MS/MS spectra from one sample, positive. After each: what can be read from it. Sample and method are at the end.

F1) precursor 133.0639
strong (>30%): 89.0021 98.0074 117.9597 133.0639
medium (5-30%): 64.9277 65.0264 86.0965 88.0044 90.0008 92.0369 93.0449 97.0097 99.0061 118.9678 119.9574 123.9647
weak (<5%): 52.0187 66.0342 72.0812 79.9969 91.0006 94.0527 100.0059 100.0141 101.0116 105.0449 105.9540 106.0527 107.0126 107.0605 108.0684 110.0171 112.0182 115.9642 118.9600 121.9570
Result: Fragments with one fitting formula: 93.0449 C5H5N2+, 86.0965 C5H12N+. No formula scored well. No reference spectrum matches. Observed at 8.2 min.

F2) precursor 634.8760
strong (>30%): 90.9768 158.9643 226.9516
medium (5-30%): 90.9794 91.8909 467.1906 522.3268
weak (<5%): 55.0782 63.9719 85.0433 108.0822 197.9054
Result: Likely inorganic or metal-containing ion. Confidence 0.80. Observed at 8.3 min.

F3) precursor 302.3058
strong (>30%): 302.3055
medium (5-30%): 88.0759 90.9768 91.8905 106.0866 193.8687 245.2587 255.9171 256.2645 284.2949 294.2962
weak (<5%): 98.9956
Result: Ion formula C18H40NO2+; adduct and structure open. Observed at 8.3 min.
